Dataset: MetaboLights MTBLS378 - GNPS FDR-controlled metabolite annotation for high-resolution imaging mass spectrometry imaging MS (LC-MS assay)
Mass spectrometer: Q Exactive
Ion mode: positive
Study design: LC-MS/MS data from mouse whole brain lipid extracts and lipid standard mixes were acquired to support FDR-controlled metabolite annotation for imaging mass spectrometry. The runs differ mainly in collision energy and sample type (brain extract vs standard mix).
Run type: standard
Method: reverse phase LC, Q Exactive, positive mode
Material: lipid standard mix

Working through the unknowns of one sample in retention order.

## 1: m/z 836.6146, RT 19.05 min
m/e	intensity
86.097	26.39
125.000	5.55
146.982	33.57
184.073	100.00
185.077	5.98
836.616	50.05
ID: Ion formula probably C46H88NNaO8P+. Class: Glycerophospholipids. This ion alone may not settle the call.
Peak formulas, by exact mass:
86.097: C5H12N+
146.982: C2H5NaO4P+
836.616: C46H88NNaO8P+ (precursor)

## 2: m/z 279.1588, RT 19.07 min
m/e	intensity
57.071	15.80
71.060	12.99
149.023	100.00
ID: [M+H]+ of C16H22O4; best candidate, uncertain: O=C1CCC2(CC1)OOC1(O2)C2CC3CC(C2)CC1C3.
Peak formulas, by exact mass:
57.071: C4H9+
149.023: C8H5O3+
Chance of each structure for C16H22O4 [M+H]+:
O=C1CCC2(CC1)OOC1(O2)C2CC3CC(C2)CC1C3: 0.51
Diisobutyl phthalate, CC(C)COC(=O)c1ccccc1C(=O)OCC(C)C: 0.19
Dibutyl phthalate, CCCCOC(=O)c1ccccc1C(=O)OCCCC: 0.08
other: 0.22

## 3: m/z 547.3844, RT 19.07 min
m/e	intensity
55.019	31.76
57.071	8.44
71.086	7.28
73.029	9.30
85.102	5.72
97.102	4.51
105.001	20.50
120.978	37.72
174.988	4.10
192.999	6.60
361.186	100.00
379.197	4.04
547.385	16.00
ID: Ion formula C30H59O4S2+; adduct and structure open.

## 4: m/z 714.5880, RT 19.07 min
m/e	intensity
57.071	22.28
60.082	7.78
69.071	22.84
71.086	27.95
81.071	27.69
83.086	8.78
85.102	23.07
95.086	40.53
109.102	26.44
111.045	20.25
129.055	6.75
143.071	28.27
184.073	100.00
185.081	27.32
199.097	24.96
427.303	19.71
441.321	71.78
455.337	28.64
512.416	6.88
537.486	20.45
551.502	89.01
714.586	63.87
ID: By mass alone: 143.071 C7H11O3+, 111.045 C6H7O2+, 109.102 C8H13+, 95.086 C7H11+, 85.102 C6H13+, 83.086 C6H11+, 81.071 C6H9+, 71.086 C5H11+, 69.071 C5H9+, 60.082 C3H10N+, 57.071 C4H9+.

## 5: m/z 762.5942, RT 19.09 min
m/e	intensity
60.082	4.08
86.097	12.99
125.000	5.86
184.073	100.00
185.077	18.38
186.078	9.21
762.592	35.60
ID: Likely the lipid PC 34:1 (C42H82NO8P, [M+H]+). What was isolated is the M+2 isotope of that ion.

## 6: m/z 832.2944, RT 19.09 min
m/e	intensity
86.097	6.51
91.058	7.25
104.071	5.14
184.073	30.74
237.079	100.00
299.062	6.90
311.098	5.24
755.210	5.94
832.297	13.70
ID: By mass alone: 104.071 C4H10NO2+, 86.097 C5H12N+.

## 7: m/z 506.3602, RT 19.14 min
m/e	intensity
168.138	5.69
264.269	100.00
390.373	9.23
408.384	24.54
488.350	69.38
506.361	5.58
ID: Ion formula C26H53NO6P+; adduct and structure open.

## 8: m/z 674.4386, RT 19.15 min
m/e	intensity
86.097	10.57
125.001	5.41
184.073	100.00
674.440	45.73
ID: Ion formula probably C35H65NO9P+. Class: Glycerophospholipids.
Peak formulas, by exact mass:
86.097: C5H12N+
674.440: C35H65NO9P+ (precursor)

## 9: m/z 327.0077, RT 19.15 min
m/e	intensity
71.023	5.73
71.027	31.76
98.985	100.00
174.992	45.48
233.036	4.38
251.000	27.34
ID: Ion formula probably C9H19Cl3O4P+.
Peak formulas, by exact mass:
251.000: C6H14Cl2O4P+
Chance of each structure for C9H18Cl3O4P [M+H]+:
Tris(2-chloropropyl) phosphate, CC(Cl)COP(=O)(OCC(C)Cl)OCC(C)Cl: 0.19
Tris(1-chloro-2-propyl)phosphate, CC(CCl)OP(=O)(OC(C)CCl)OC(C)CCl: 0.17
bis(1-chloropropan-2-yl) 2-chloropropyl phosphate, CC(Cl)COP(=O)(OC(C)CCl)OC(C)CCl: 0.06
1-chloropropan-2-yl bis(2-chloropropyl) phosphate, CC(Cl)COP(=O)(OCC(C)Cl)OC(C)CCl: 0.04
Tris(3-chloropropyl) phosphate, O=P(OCCCCl)(OCCCCl)OCCCCl: 0.04
other: 0.50

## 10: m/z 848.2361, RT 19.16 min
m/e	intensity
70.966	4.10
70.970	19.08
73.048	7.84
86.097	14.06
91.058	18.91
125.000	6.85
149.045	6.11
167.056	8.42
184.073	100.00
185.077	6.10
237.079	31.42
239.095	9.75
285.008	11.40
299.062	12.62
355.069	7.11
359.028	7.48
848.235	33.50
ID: By mass alone: 149.045 C5H9O5+, 86.097 C5H12N+.

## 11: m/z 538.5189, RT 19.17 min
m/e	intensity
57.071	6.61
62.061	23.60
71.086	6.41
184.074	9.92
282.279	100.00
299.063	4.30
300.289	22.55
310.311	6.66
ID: Ion C34H68NO3+, likely [M+H]+ of C34H67NO3; structure open.

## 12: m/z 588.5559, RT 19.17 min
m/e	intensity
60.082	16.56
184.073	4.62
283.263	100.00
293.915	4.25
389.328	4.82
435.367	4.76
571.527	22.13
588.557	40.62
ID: Ranked ion formulas (unconfirmed): C35H74NO5+, score 0.89. Under C35H74NO5+: assigned ions: 389.328 C22H45O5+, 283.263 C18H35O2+.

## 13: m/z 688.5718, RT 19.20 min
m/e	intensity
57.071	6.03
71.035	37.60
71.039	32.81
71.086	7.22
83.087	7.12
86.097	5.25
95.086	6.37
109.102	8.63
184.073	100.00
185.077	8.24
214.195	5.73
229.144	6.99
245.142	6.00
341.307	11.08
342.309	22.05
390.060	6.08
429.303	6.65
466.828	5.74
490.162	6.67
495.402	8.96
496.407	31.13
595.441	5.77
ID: By mass alone: 109.102 C8H13+, 95.086 C7H11+, 86.097 C5H12N+, 83.087 C6H11+, 71.086 C5H11+.

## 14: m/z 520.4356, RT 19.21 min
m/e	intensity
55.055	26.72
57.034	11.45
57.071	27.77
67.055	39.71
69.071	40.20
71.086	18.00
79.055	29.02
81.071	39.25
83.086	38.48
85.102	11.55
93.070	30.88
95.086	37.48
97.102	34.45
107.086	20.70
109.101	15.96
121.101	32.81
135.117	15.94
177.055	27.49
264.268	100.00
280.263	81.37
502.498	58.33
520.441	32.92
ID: By mass alone: 135.117 C10H15+, 121.101 C9H13+, 109.101 C8H13+, 107.086 C8H11+, 97.102 C7H13+, 95.086 C7H11+, 93.070 C7H9+, 85.102 C6H13+, 83.086 C6H11+, 81.071 C6H9+, 79.055 C6H7+, 71.086 C5H11+, 69.071 C5H9+, 67.055 C5H7+, 57.071 C4H9+.

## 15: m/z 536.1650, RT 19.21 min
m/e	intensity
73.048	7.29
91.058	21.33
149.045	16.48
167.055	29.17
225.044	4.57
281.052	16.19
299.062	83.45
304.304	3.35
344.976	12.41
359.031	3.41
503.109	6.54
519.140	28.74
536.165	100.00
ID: Losses from the precursor: NH3 to 519.140. By mass alone: 149.045 C5H9O5+.

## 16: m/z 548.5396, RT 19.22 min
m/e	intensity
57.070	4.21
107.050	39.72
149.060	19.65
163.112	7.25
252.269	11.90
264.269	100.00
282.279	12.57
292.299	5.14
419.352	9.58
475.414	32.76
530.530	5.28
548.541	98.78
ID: Ion formula C36H70NO2+; adduct and structure open.

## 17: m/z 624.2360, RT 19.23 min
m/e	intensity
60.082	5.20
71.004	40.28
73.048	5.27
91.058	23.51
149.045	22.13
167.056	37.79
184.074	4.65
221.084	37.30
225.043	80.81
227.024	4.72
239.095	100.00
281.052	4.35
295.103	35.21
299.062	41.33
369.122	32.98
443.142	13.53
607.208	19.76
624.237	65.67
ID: Reads as siloxane background ion.

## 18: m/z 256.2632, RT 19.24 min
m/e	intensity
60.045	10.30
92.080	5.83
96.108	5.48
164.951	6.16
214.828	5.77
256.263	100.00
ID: Ion formula C16H34NO+; adduct and structure open.

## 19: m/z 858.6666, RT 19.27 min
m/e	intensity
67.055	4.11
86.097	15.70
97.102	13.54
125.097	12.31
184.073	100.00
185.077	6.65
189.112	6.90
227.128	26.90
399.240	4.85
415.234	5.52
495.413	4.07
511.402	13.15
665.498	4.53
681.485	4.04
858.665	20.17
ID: By mass alone: 125.097 C8H13O+, 97.102 C7H13+, 86.097 C5H12N+.

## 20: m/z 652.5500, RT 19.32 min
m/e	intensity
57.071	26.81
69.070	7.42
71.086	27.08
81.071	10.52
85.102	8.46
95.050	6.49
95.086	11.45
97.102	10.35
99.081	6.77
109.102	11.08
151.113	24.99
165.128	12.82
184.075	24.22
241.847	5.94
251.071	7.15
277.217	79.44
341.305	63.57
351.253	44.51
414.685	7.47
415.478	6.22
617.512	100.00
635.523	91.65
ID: Ion formula probably C39H74NO6+.
Peak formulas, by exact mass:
57.071: C4H9+
69.070: C5H9+
71.086: C5H11+
81.071: C6H9+
85.102: C6H13+
95.050: C6H7O+
95.086: C7H11+
97.102: C7H13+
99.081: C6H11O+
109.102: C8H13+
151.113: C10H15O+
165.128: C11H17O+
277.217: C18H29O2+
351.253: C21H35O4+

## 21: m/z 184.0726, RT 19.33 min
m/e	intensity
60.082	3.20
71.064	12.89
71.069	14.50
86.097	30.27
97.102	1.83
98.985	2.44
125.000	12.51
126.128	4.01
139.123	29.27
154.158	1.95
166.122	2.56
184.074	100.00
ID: Ion formula C5H15NO4P+; adduct and structure open. This scan alone may not settle the call.

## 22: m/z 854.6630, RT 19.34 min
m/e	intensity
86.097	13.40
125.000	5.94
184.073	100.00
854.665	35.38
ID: Ion formula probably C49H93NO8P+.
Peak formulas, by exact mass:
86.097: C5H12N+
854.665: C49H93NO8P+ (precursor)
